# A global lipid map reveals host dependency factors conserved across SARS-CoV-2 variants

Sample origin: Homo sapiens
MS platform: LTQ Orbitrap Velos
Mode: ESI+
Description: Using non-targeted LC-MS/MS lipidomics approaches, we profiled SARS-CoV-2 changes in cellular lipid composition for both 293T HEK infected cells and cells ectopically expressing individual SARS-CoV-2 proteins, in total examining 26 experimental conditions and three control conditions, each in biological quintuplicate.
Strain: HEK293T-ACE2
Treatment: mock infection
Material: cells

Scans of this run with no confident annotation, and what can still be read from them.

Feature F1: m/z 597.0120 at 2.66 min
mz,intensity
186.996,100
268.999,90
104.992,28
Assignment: Likely salt cluster ion: C14H21O14Na8+. (p = 0.94)

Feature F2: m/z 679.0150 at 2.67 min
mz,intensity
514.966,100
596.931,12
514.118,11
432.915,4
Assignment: Likely inorganic or metal-containing ion. (p = 0.65)

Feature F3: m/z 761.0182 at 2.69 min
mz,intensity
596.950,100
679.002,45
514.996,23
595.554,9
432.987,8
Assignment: Likely salt cluster ion: C18H27O18Na10+. This scan alone may not settle the call. (p = 0.84)

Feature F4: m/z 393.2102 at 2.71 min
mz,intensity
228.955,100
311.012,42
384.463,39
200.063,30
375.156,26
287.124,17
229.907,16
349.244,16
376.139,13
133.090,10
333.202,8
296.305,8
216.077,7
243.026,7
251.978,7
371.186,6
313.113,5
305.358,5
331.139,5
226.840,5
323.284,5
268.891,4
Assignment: Ion formula probably C16H34NaO9+. This ion alone may not settle the call. Some main peaks are unassigned, so the spectrum may be mixed.

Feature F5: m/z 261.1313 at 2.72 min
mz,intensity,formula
261.132,100,C10H22NaO6+ (precursor)
129.053,2,C4H10NaO3+
155.068,1,C6H12NaO3+
Assignment: Ion formula probably C10H22NaO6+. (p = 0.81)

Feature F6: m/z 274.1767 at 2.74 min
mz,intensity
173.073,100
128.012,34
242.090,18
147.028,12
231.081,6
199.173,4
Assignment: Ion formula probably C12H24N3O4+. This scan alone may not settle the call. Some main peaks are unassigned, so the spectrum may be mixed.

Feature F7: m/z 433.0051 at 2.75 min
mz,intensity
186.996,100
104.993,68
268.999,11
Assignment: Likely salt cluster ion: C10H15O10Na6+. (p = 0.87)

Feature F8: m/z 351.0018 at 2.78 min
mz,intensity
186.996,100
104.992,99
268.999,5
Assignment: Likely salt cluster ion: C8H12O8Na5+. (p = 0.97)

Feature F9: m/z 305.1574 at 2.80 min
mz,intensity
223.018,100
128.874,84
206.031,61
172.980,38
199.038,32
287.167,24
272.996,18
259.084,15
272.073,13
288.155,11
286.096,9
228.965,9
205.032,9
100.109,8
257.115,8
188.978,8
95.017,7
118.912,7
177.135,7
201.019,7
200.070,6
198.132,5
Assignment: Composition C12H26NaO7+; not identified further. This ion alone may not settle the call. Some main peaks are unassigned, so the spectrum may be mixed.

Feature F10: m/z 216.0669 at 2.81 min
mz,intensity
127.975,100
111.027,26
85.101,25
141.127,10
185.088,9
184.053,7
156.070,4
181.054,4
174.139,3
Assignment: Composition C7H15NNaO3S+; not identified further. This scan alone may not settle the call. Some main peaks are unassigned, so the spectrum may be mixed.

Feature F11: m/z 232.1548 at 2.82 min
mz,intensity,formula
107.070,100,C4H11O3+
170.118,48,C9H16NO2+ loss of C2H6O2
143.014,3,
232.153,3,C11H22NO4+ (precursor)
Assignment: Ion formula probably C11H22NO4+. (p = 0.64)

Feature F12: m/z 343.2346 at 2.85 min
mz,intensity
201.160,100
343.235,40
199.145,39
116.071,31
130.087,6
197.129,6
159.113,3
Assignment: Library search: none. Formula candidates: C16H31N4O4+ 0.76. The first would be C16H30N4O4 as [M+H]+. Under C16H31N4O4+: assigned ions: 201.160 C10H21N2O2+, 199.145 C10H19N2O2+, 197.129 C10H17N2O2+, 130.087 C6H12NO2+, 116.071 C5H10NO2+.

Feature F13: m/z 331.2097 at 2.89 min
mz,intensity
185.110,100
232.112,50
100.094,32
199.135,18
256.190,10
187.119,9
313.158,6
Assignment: Composition C15H32NaO6+; not identified further. This ion alone may not settle the call. Some main peaks are unassigned, so the spectrum may be mixed.

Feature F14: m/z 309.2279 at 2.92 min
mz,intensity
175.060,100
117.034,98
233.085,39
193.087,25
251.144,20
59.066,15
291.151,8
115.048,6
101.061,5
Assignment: Composition C15H33O6+; not identified further. This scan alone may not settle the call. Some main peaks are unassigned, so the spectrum may be mixed.

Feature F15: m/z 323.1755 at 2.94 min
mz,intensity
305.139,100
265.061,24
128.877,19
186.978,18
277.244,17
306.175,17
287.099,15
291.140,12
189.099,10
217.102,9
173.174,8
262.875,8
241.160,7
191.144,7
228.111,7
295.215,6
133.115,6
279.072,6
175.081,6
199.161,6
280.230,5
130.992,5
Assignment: Ion formula probably C20H23N2O2+. This scan alone may not settle the call.
